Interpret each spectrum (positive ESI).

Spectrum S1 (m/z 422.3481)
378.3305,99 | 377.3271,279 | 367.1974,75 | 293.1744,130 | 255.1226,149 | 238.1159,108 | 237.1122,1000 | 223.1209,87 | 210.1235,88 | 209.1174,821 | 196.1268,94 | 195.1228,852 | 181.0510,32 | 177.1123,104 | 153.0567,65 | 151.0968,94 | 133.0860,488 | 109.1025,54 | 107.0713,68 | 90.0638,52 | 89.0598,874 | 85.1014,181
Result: Likely formula C22H44O6 ([M+NH4]+, ion C22H48NO6+). Elutes at 5.7 min.
Peak formulas, by exact mass: 377.3271: C21H45O5+; 209.1174: C12H17O3+; 195.1228: C8H19O5+; 151.0968: C6H15O4+; 107.0713: C4H11O3+; 85.1014: C6H13+
Ranked candidates for C22H44O6 [M+NH4]+: 0.38 2-[2-[2-(2-hydroxyethoxy)ethoxy]ethoxy]ethyl tetradecanoate, CCCCCCCCCCCCCC(=O)OCCOCCOCCOCCO; 0.62 other

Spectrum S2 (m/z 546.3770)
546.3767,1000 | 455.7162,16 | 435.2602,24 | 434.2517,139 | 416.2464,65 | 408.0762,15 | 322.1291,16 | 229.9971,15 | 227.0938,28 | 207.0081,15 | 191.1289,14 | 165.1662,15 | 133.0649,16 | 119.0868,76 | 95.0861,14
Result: Tentative composition C32H52NO6+. A better scan would help confirm this. Elutes at 5.8 min.

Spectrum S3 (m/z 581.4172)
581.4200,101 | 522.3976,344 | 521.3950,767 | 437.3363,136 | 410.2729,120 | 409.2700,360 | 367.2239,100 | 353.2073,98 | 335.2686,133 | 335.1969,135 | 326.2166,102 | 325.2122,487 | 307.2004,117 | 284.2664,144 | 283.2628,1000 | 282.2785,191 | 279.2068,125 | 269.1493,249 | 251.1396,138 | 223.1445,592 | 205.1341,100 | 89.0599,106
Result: Mass differences fit C2H4O2 to 521.3950. Tentative formulas, best first: C32H57N2O7+ (score 0.49, explains 83%). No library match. Elutes at 5.8 min.

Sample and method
Sample origin: Zea mays with Bacillus subtilis
Acquired on: Q-Exactive
Preparation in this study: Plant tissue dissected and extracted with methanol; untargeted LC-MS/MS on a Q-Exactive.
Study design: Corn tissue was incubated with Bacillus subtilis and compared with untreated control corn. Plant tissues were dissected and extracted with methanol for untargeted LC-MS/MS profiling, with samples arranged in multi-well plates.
Sample: treatment: Bacillus subtilis inoculation; material: corn plant tissue; extract: methanol
Dataset: Corn-Bacillus Interaction V
Tags: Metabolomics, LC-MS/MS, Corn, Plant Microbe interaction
